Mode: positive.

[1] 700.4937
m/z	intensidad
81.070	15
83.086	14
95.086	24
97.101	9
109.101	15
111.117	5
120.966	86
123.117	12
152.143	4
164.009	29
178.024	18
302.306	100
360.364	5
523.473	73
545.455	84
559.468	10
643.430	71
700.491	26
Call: C36H72NNaO8P+; most likely C36H72NO8P as [M+Na]+. No structure assigned. Retention time: 5.3 min.
Peaks: 81.070 C6H9+ | 83.086 C6H11+ | 95.086 C7H11+ | 97.101 C7H13+ | 109.101 C8H13+ | 111.117 C8H15+ | 123.117 C9H15+ | 152.143 C10H18N+ | 164.009 C2H8NNaO4P+ | 178.024 C3H10NNaO4P+ | 302.306 C18H40NO2+ | 360.364 C25H46N+ | 559.468 C34H64NaO4+ (C2H8NO4P lost) | 643.430 C33H65NaO8P+ (C3H7N lost) | 700.491 precursor
Chance of each structure for C36H72NO8P [M+Na]+: CCCCCCCCCCCCCCC(=O)OCC(COP(=O)(O)OCCNC)OC(=O)CCCCCCCCCCCCCC 0.30 | CCCCCCCCCCCCCCC(=O)OCC(COP(=O)(O)OCCCN)OC(=O)CCCCCCCCCCCCCC 0.04 | none of these 0.66

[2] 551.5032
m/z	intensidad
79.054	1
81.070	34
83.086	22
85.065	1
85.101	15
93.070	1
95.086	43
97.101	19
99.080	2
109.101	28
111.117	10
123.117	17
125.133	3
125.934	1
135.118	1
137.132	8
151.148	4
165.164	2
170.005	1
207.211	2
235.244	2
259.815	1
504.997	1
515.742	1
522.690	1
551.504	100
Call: Tentative composition C35H67O4+. Class: Glycerolipids. Retention time: 5.2 min.
Peaks: 81.070 C6H9+ | 83.086 C6H11+ | 85.101 C6H13+ | 95.086 C7H11+ | 97.101 C7H13+ | 109.101 C8H13+ | 111.117 C8H15+ | 123.117 C9H15+ | 125.133 C9H17+ | 137.132 C10H17+ | 151.148 C11H19+ | 165.164 C12H21+ | 207.211 C15H27+ | 235.244 C17H31+ | 551.504 precursor

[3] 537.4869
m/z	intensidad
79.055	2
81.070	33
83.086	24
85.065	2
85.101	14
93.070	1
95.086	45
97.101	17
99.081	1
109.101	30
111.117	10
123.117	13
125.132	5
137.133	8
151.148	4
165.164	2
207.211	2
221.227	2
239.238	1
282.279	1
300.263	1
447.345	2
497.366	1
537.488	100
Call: Tentative formulas, best first: C34H65O4+ (96% of fragment height). Assuming C34H65O4+: fragments: 207.211 C15H27+, 151.148 C11H19+, 137.133 C10H17+, 125.132 C9H17+, 123.117 C9H15+, 111.117 C8H15+, 109.101 C8H13+, 97.101 C7H13+, 95.086 C7H11+, 85.101 C6H13+, 83.086 C6H11+, 81.070 C6H9+. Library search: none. Retention time: 5.2 min.

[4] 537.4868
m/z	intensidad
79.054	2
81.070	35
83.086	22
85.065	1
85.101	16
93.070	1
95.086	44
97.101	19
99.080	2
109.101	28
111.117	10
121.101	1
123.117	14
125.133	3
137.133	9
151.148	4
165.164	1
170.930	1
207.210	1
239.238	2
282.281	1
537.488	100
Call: Tentative formulas, best first: C34H65O4+ (98% of fragment height). Assuming C34H65O4+: assigned ions: 151.148 C11H19+, 137.133 C10H17+, 125.133 C9H17+, 123.117 C9H15+, 111.117 C8H15+, 109.101 C8H13+, 97.101 C7H13+, 95.086 C7H11+, 85.101 C6H13+, 83.086 C6H11+, 81.070 C6H9+. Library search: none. Retention time: 5.3 min.

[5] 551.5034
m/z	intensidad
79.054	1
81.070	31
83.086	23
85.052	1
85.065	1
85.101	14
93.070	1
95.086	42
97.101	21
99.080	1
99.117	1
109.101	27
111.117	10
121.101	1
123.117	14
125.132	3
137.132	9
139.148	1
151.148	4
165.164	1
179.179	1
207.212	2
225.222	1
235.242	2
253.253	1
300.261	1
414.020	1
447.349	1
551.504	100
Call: Tentative composition C35H67O4+. Retention time: 5.3 min.
Peaks: 81.070 C6H9+ | 83.086 C6H11+ | 85.101 C6H13+ | 95.086 C7H11+ | 97.101 C7H13+ | 109.101 C8H13+ | 111.117 C8H15+ | 123.117 C9H15+ | 125.132 C9H17+ | 137.132 C10H17+ | 151.148 C11H19+ | 207.212 C15H27+ | 551.504 precursor

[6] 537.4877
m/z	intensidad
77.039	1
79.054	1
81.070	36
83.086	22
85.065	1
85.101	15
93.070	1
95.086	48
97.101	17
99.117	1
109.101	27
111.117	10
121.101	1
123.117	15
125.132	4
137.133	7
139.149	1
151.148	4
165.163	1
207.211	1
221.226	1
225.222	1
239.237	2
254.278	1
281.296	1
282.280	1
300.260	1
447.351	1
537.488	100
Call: Tentative formulas, best first: C34H65O4+ (96% of fragment height). Assuming C34H65O4+: assigned ions: 151.148 C11H19+, 137.133 C10H17+, 125.132 C9H17+, 123.117 C9H15+, 111.117 C8H15+, 109.101 C8H13+, 97.101 C7H13+, 95.086 C7H11+, 85.101 C6H13+, 83.086 C6H11+, 81.070 C6H9+. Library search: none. Retention time: 5.4 min.

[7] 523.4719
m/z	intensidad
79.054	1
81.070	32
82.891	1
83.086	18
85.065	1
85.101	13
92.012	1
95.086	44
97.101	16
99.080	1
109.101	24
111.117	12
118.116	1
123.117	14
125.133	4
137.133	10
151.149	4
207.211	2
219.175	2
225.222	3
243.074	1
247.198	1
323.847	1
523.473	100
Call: Tentative composition C33H63O4+. Retention time: 5.2 min.
Peaks: 81.070 C6H9+ | 83.086 C6H11+ | 85.101 C6H13+ | 95.086 C7H11+ | 97.101 C7H13+ | 109.101 C8H13+ | 111.117 C8H15+ | 123.117 C9H15+ | 125.133 C9H17+ | 137.133 C10H17+ | 151.149 C11H19+ | 207.211 C15H27+ | 219.175 C15H23O+ | 225.222 C15H29O+ | 523.473 precursor

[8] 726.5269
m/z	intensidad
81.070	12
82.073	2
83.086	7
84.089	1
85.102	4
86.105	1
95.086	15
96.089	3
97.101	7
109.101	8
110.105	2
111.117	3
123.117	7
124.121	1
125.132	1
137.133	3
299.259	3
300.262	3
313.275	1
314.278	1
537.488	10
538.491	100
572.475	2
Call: C37H77NO10P+; most likely C37H73O10P as [M+NH4]+. No structure assigned. A better scan would help confirm this. Retention time: 5.3 min.
Peaks: 81.070 C6H9+ | 83.086 C6H11+ | 85.102 C6H13+ | 95.086 C7H11+ | 97.101 C7H13+ | 109.101 C8H13+ | 123.117 C9H15+ | 537.488 C34H65O4+ (C3H12NO6P lost)

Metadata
Source: Bacillus subtilis
MS platform: Q Exactive
Project: Bacillus-Fungus interaction IV
